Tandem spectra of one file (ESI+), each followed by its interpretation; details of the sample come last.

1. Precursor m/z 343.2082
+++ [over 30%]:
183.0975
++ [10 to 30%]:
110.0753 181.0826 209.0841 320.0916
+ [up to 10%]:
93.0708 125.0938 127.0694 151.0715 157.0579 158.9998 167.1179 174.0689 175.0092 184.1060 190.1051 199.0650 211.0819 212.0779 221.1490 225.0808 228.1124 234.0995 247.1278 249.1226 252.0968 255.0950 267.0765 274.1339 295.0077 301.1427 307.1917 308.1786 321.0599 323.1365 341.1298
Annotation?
Best ion formula, uncertain: C16H32NaO6+. A better scan would help confirm this. Observed at 1.1 min.

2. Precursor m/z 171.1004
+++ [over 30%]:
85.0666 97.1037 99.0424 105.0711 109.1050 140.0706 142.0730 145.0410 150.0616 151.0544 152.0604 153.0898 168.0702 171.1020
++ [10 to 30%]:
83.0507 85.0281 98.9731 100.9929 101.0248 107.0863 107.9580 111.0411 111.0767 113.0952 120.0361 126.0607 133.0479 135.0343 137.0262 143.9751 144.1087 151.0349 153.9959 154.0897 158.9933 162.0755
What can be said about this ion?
Mass differences fit H2O to 153.0898. Small ions: 107.0863 C8H11+, 85.0281 C4H5O2+. No confident formula. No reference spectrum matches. Observed at 1.1 min.

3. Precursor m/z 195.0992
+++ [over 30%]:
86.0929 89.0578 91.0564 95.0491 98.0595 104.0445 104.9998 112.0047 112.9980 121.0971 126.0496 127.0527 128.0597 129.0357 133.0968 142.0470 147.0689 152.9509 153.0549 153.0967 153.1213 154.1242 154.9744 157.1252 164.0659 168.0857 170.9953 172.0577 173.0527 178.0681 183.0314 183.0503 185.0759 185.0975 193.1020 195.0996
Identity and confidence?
The ion is C9H16NaO3+. This ion alone may not settle the call. Much of the strong signal is not assigned to this ion. Observed at 1.1 min.

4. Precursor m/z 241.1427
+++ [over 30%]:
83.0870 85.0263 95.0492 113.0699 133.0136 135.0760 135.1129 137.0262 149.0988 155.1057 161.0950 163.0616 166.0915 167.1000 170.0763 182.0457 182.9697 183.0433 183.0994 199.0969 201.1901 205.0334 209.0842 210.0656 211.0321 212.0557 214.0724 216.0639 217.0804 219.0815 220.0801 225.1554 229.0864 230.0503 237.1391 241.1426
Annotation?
Best ion formula, uncertain: C13H21O4+. A better scan would help confirm this. Much of the strong signal is not assigned to this ion. Observed at 1.2 min.

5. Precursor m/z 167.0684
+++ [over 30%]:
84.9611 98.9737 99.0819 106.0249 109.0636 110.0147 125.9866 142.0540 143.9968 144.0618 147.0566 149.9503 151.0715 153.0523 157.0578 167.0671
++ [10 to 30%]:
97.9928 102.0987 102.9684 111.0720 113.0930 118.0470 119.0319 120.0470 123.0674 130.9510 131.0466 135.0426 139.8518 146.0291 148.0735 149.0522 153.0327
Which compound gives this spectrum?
Mass differences fit CH4O to 135.0426, 2 H2O to 131.0466. No confident formula. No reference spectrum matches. Observed at 1.0 min.

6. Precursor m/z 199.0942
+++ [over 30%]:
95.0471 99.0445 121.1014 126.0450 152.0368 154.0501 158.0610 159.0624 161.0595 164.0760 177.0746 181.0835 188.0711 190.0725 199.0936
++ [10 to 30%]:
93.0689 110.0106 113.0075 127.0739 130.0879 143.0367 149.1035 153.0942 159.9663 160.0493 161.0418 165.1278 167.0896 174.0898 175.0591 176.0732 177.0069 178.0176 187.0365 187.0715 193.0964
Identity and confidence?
The ion is C8H16NaO4+. This ion alone may not settle the call. Much of the strong signal is not assigned to this ion. Observed at 1.0 min.

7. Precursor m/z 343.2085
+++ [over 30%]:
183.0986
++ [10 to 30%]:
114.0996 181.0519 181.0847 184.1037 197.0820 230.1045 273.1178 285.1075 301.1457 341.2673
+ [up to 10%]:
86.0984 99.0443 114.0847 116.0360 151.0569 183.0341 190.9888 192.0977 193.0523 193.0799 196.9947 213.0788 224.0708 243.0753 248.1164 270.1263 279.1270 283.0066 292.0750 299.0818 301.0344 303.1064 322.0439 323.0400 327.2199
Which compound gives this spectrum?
Best ion formula, uncertain: C16H32NaO6+. A better scan would help confirm this. Much of the strong signal is not assigned to this ion. Observed at 1.1 min.

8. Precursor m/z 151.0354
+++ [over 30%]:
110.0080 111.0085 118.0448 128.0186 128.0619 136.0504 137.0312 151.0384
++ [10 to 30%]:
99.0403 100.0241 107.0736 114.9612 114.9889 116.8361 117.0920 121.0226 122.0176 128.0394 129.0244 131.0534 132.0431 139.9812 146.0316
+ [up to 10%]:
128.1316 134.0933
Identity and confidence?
No confident formula. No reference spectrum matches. Observed at 1.2 min.

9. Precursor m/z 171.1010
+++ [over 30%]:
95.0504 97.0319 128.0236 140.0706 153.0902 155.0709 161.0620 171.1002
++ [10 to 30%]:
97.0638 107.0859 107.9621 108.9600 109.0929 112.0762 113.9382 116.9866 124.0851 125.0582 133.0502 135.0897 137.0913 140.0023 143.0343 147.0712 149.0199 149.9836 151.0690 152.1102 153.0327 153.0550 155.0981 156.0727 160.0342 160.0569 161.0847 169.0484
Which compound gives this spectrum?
Best ion formula, uncertain: C9H15O3+. Much of the strong signal is not assigned to this ion. Observed at 1.2 min.

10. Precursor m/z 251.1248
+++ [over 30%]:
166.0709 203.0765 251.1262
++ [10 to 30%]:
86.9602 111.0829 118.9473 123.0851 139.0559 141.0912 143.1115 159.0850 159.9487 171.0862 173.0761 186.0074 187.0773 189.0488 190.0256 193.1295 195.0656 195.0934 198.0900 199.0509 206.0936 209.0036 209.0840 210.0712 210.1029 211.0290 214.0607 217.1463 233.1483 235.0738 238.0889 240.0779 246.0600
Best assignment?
Best ion formula, uncertain: C12H20NaO4+. A better scan would help confirm this. Much of the strong signal is not assigned to this ion. Observed at 1.0 min.

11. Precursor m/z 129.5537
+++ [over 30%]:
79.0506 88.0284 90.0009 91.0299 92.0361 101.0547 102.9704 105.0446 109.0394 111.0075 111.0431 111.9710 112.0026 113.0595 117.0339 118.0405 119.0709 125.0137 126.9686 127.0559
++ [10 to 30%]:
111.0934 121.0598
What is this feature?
No confident formula. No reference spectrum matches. Observed at 1.0 min.

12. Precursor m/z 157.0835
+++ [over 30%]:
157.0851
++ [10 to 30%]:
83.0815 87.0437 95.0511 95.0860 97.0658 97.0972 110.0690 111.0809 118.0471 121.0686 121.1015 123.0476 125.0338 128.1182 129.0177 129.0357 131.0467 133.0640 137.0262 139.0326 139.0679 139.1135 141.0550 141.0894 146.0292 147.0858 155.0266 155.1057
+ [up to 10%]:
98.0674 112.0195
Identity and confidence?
Small ions: 87.0437 C4H7O2+. No confident formula. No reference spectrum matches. Observed at 1.1 min.

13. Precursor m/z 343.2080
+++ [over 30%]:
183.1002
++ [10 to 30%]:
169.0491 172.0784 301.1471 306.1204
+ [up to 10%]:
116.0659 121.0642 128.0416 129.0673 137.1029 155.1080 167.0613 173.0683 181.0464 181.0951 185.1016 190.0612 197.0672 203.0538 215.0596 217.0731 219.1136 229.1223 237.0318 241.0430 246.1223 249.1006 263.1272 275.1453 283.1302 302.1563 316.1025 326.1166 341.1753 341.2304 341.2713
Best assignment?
Best ion formula, uncertain: C16H32NaO6+. A better scan would help confirm this. Observed at 1.0 min.
Peaks:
121.0642 C8H9O+
183.1002 C8H16NaO3+
203.0538 C6H12NaO6+
275.1453 C11H24NaO6+

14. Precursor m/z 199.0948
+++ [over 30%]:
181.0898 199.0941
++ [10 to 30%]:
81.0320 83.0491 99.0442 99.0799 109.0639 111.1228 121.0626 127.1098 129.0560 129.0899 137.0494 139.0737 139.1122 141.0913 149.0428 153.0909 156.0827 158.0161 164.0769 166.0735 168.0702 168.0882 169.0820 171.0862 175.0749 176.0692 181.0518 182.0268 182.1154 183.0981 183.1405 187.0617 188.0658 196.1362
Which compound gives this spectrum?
Best ion formula, uncertain: C8H16NaO4+. This ion alone may not settle the call. Observed at 1.1 min.

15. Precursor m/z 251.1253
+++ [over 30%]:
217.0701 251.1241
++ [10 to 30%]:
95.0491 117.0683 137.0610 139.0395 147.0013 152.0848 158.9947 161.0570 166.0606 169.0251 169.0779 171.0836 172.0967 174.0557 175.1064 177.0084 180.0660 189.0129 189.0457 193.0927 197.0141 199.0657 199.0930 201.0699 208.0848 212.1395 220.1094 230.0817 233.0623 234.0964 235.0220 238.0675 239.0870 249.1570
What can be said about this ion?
Best ion formula, uncertain: C12H20NaO4+. A better scan would help confirm this. Much of the strong signal is not assigned to this ion. Observed at 1.0 min.

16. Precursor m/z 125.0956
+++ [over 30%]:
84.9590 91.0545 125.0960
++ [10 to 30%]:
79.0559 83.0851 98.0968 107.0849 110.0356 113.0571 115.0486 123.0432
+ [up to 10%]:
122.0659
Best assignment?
Best ion formula, uncertain: C8H13O+. A better scan would help confirm this. Observed at 1.0 min.

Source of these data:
Listed for the study as a whole: Homo sapiens, environmental samples
MS platform: maXis
Preparation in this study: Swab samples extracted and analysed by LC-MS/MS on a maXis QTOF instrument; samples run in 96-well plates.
Material: house floor surface
Title: Amazon skin and environmental samples
